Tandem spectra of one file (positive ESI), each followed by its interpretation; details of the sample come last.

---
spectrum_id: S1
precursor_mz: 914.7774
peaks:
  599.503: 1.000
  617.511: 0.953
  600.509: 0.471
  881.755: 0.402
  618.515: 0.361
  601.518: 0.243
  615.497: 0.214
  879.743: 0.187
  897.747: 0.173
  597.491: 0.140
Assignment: Best ion formula, uncertain: C57H104NO7+. Elutes at 7.4 min. Energy setting: 20.
Peak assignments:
- 597.491 C39H65O4+
- 599.503 C39H67O4+
- 601.518 C39H69O4+
- 615.497 C39H67O5+
- 617.511 C39H69O5+
- 879.743 C57H99O6+ (H2O + NH3 lost)

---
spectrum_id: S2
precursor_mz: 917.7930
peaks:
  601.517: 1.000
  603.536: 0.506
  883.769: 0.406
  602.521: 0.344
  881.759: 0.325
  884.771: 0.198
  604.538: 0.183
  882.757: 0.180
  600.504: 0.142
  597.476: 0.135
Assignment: Best ion formula, uncertain: C57H106NO7+. Elutes at 7.4 min. Energy setting: 20.

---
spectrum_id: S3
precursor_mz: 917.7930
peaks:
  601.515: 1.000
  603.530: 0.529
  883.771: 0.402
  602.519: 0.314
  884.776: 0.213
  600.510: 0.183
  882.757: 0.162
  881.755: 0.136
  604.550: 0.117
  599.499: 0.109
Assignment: Composition C57H106NO7+; not identified further. Class: Glycerolipids. The selected precursor is its M+1 isotope peak. Estimated probability 0.93. Elutes at 7.4 min. Energy setting: 20.

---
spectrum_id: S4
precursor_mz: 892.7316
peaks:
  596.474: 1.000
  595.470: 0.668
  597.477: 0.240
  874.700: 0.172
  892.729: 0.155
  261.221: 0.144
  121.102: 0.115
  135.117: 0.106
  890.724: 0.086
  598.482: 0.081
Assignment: Composition C57H98NO6+; not identified further. This scan alone may not settle the call. Elutes at 7.4 min. Energy setting: 20.

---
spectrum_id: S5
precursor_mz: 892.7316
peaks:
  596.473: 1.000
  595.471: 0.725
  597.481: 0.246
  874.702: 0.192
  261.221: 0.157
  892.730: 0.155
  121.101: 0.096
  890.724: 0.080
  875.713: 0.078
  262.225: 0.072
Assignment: Composition C57H98NO6+; not identified further. This scan alone may not settle the call. Elutes at 7.4 min. Energy setting: 20.

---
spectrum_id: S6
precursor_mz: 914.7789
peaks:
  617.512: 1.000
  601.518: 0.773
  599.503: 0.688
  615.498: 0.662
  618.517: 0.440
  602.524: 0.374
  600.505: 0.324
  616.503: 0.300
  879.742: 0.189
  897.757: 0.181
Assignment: Best ion formula, uncertain: C57H104NO7+. Elutes at 7.4 min. Energy setting: 20.
Peak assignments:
- 599.503 C39H67O4+
- 601.518 C39H69O4+
- 615.498 C39H67O5+
- 617.512 C39H69O5+
- 879.742 C57H99O6+ (H2O + NH3 lost)
- 897.757 C57H101O7+ (NH3 lost)

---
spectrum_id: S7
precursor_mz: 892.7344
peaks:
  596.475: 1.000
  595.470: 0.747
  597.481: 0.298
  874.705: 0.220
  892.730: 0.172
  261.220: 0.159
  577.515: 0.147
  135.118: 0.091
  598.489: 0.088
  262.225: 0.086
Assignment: Composition C57H98NO6+; not identified further. This scan alone may not settle the call. Elutes at 7.4 min. Energy setting: 20.

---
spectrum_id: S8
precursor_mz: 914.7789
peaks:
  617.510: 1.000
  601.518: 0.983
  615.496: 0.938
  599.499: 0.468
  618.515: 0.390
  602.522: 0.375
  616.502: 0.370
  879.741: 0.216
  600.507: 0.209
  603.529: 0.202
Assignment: Best ion formula, uncertain: C57H104NO7+. Elutes at 7.5 min. Energy setting: 20.
Peak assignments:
- 599.499 C39H67O4+
- 600.507 C39H68O4+•
- 601.518 C39H69O4+
- 615.496 C39H67O5+
- 616.502 C39H68O5+•
- 617.510 C39H69O5+
- 879.741 C57H99O6+ (H2O + NH3 lost)

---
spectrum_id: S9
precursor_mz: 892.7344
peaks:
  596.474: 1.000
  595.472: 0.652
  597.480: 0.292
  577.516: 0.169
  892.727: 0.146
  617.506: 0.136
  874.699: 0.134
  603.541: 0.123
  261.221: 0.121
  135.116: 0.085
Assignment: Composition C57H98NO6+; not identified further. Class: Glycerolipids. This scan alone may not settle the call. Estimated probability 0.97. Elutes at 7.5 min. Energy setting: 20.
Peak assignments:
- 261.221 C18H29O+
- 577.516 C37H69O4+
- 595.472 C39H63O4+
- 617.506 C38H67NO5+•
- 874.699 C57H94O6+•

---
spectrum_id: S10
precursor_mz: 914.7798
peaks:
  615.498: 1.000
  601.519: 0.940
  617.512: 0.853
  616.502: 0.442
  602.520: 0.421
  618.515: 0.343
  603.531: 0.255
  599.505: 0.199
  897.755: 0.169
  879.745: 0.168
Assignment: Best ion formula, uncertain: C57H104NO7+. Elutes at 7.5 min. Energy setting: 20.
Peak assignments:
- 599.505 C39H67O4+
- 601.519 C39H69O4+
- 603.531 C39H71O4+
- 615.498 C39H67O5+
- 617.512 C39H69O5+
- 879.745 C57H99O6+ (H2O + NH3 lost)
- 897.755 C57H101O7+ (NH3 lost)

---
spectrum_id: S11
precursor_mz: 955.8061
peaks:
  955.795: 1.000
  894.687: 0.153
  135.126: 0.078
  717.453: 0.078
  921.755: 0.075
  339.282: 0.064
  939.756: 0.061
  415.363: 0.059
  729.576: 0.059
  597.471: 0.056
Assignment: Composition C59H107N2O7+; not identified further. Another ion of the same compound would help confirm this. Elutes at 7.5 min. Energy setting: 20.

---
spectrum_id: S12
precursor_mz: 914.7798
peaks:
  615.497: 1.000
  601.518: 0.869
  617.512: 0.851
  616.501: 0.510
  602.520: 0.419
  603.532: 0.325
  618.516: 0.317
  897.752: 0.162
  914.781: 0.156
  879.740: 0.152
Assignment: Best ion formula, uncertain: C57H104NO7+. Elutes at 7.5 min. Energy setting: 20.
Peak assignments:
- 601.518 C39H69O4+
- 603.532 C39H71O4+
- 615.497 C39H67O5+
- 617.512 C39H69O5+
- 879.740 C57H99O6+ (H2O + NH3 lost)
- 897.752 C57H101O7+ (NH3 lost)
- 914.781 C57H104NO7+ precursor

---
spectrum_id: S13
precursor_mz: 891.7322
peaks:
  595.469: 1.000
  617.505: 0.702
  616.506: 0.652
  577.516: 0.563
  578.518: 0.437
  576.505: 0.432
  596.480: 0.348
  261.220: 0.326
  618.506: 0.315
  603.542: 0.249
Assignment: Unassigned. Elutes at 7.5 min. Energy setting: 20.

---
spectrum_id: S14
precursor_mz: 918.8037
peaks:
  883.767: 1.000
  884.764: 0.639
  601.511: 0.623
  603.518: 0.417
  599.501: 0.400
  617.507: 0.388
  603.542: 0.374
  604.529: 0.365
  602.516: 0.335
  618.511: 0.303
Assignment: Composition C57H108NO7+; not identified further. Class: Glycerolipids. Estimated probability 0.98. Elutes at 7.5 min. Energy setting: 20.
Peak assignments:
- 601.511 C38H67NO4+•
- 602.516 C38H68NO4+
- 603.518 C35H71O7+
- 604.529 C38H70NO4+
- 618.511 C38H68NO5+
- 884.764 C56H102NO6+ (CH6O lost)

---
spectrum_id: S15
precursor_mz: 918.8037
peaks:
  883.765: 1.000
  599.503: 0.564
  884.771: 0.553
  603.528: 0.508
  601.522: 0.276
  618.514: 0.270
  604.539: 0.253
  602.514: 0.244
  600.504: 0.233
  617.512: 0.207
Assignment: Composition C57H108NO7+; not identified further. Class: Glycerolipids. Estimated probability 0.98. Elutes at 7.5 min. Energy setting: 20.
Peak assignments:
- 601.522 C39H69O4+
- 602.514 C38H68NO4+
- 604.539 C39H72O4+•
- 617.512 C39H69O5+
- 618.514 C38H68NO5+
- 884.771 C56H102NO6+ (CH6O lost)

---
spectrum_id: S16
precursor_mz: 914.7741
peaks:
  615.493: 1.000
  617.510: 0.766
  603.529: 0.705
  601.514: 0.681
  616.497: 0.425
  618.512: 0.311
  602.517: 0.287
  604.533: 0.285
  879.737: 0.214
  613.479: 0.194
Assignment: Composition C57H104NO7+; not identified further. Class: Glycerolipids. Estimated probability 1.00. Elutes at 7.6 min. Energy setting: 20.
Peak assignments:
- 613.479 C39H65O5+
- 617.510 C39H69O5+
- 879.737 C57H99O6+ (H2O + NH3 lost)

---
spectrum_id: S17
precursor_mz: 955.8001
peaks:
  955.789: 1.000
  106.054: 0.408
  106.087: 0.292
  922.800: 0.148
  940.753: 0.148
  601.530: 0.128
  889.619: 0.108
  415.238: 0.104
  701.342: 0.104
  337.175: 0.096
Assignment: Best ion formula, uncertain: C59H107N2O7+. Another ion of the same compound would help confirm this. Elutes at 7.6 min. Energy setting: 20.

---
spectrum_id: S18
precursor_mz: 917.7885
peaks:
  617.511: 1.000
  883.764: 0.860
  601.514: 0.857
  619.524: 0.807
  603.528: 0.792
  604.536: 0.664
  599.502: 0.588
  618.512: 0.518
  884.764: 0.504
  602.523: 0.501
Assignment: Best ion formula, uncertain: C57H106NO7+. The selected precursor is its M+1 isotope peak. Estimated probability 0.60. Elutes at 7.6 min. Energy setting: 20.

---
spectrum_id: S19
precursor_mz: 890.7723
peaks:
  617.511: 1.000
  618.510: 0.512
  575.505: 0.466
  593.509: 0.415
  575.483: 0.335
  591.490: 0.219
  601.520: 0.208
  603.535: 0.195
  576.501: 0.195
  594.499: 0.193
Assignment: Composition C55H104NO7+; not identified further. Class: Glycerolipids. This scan alone may not settle the call. Estimated probability 0.95. Elutes at 7.6 min. Energy setting: 20.
Peak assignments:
- 575.505 C37H67O4+
- 576.501 C36H66NO4+
- 591.490 C36H65NO5+•
- 601.520 C39H69O4+
- 603.535 C39H71O4+
- 617.511 C39H69O5+
- 618.510 C38H68NO5+

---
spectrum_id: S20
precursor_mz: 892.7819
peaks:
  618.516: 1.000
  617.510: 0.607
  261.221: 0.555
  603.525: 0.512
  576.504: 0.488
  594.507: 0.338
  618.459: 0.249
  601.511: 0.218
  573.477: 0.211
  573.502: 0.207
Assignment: Composition C55H104NO7+; not identified further. Class: Glycerolipids. The selected precursor is its M+2 isotope peak. Estimated probability 0.90. Elutes at 7.6 min. Energy setting: 20.

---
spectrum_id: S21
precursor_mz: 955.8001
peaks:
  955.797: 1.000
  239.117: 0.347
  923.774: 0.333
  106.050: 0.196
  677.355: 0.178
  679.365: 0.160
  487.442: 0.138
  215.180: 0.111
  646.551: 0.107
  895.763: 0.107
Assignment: Precursor loses CH4O to 923.774. Small ions: 106.050 C3H8NO3+. Elutes at 7.6 min. Energy setting: 20.

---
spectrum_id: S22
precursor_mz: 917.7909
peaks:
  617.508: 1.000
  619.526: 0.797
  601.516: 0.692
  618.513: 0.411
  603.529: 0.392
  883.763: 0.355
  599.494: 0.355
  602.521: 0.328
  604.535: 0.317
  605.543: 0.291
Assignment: Best ion formula, uncertain: C57H106NO7+. Class: Glycerolipids. The selected precursor is its M+1 isotope peak. Estimated probability 0.87. Elutes at 7.6 min. Energy setting: 20.

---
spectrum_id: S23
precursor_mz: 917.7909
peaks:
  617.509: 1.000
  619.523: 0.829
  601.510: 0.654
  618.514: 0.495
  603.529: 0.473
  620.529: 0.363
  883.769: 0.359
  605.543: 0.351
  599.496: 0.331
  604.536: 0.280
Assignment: Best ion formula, uncertain: C57H106NO7+. The selected precursor is its M+1 isotope peak. Elutes at 7.6 min. Energy setting: 20.

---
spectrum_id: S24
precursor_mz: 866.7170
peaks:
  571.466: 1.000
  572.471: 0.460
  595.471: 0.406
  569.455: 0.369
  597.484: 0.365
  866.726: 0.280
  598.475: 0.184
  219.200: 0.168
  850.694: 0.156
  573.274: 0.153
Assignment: Composition C55H96NO6+; not identified further. Class: Glycerolipids. Estimated probability 0.93. Elutes at 7.6 min. Energy setting: 20.
Peak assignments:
- 569.455 C37H61O4+
- 595.471 C39H63O4+
- 597.484 C39H65O4+
- 850.694 C54H92NO6+ (CH4 lost)
- 866.726 C55H96NO6+ precursor

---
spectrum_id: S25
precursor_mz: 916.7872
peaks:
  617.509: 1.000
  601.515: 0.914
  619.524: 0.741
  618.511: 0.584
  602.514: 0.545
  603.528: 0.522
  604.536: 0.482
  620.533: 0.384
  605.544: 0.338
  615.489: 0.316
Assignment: Composition C57H106NO7+; not identified further. This scan alone may not settle the call. Elutes at 7.6 min. Energy setting: 20.

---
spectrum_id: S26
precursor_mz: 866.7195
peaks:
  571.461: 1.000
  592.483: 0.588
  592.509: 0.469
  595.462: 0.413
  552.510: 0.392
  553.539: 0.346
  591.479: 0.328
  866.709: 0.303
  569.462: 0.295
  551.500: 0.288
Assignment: Best ion formula, uncertain: C55H96NO6+. Class: Glycerolipids. Estimated probability 0.81. Elutes at 7.6 min. Energy setting: 20.
Peak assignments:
- 551.500 C35H67O4+
- 553.539 C39H69O+
- 571.461 C36H61NO4+•
- 591.479 C40H63O3+
- 592.483 C40H64O3+•
- 592.509 C40H66NO2+
- 595.462 C38H61NO4+•

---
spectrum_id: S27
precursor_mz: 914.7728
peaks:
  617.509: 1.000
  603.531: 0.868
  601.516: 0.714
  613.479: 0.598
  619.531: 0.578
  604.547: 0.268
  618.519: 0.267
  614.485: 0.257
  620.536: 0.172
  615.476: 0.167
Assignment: Composition C57H104NO7+; not identified further. Class: Glycerolipids. Estimated probability 0.99. Elutes at 7.6 min. Energy setting: 20.
Peak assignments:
- 601.516 C39H69O4+
- 603.531 C39H71O4+
- 604.547 C35H74NO6+
- 613.479 C39H65O5+
- 618.519 C39H70O5+•
- 619.531 C39H71O5+

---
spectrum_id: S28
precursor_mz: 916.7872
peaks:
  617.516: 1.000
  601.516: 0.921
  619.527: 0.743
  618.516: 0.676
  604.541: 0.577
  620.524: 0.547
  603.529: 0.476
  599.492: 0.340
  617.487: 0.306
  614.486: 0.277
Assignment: Composition C57H106NO7+; not identified further. Class: Glycerolipids. This scan alone may not settle the call. Estimated probability 0.98. Elutes at 7.6 min. Energy setting: 20.
Peak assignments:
- 601.516 C39H69O4+
- 604.541 C39H72O4+•
- 617.516 C39H69O5+
- 619.527 C39H71O5+
- 620.524 C38H70NO5+

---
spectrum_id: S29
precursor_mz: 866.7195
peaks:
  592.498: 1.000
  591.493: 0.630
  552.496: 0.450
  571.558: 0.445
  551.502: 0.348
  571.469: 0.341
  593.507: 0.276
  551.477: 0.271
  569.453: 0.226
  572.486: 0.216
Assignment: Best ion formula, uncertain: C55H96NO6+. This scan alone may not settle the call. Elutes at 7.6 min. Energy setting: 20.

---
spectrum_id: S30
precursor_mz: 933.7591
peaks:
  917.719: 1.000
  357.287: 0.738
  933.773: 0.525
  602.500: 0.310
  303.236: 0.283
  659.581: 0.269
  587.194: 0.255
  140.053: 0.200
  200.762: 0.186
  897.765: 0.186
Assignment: Composition C59H101N2O6+; not identified further. Another ion of the same compound would help confirm this. Elutes at 7.7 min. Energy setting: 20.

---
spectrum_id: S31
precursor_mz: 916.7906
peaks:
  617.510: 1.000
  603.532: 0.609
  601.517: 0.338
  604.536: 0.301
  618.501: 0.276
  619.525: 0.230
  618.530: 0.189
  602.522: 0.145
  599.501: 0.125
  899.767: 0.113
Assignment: Best ion formula, uncertain: C57H106NO7+. Elutes at 7.8 min. Energy setting: 20.
Peak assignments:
- 599.501 C39H67O4+
- 601.517 C39H69O4+
- 603.532 C39H71O4+
- 617.510 C39H69O5+
- 618.530 C35H72NO7+
- 899.767 C57H103O7+ (NH3 lost)

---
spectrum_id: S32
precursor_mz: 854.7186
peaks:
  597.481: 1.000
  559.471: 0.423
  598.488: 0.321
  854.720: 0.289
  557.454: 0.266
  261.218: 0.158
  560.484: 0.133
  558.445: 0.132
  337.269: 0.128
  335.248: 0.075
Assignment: Composition C54H96NO6+; not identified further. This scan alone may not settle the call. Elutes at 7.8 min. Energy setting: 20.

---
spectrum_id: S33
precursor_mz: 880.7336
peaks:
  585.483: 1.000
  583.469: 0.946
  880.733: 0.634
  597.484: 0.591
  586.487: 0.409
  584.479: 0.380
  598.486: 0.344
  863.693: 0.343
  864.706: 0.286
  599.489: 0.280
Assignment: Composition C56H98NO6+; not identified further. Class: Glycerolipids. Estimated probability 1.00. Elutes at 7.8 min. Energy setting: 20.
Peak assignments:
- 583.469 C38H63O4+
- 584.479 C38H64O4+•
- 597.484 C39H65O4+
- 598.486 C38H64NO4+
- 599.489 C38H65NO4+•
- 864.706 C55H94NO6+ (CH4 lost)
- 880.733 C56H98NO6+ precursor

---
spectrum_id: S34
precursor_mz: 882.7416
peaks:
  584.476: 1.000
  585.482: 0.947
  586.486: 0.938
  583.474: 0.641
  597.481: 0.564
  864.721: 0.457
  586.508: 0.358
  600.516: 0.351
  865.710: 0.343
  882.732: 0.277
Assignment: Composition C56H98NO6+; not identified further. Class: Glycerolipids. The selected precursor is its M+2 isotope peak. Estimated probability 0.93. Elutes at 7.8 min. Energy setting: 20.

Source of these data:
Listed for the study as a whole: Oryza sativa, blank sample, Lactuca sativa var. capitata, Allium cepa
Acquired on: Waters Xevo G2 Q-Tof
Sample metadata: organism: Glycine max; tissue: seed; cultivar: Tsurunoko
Project: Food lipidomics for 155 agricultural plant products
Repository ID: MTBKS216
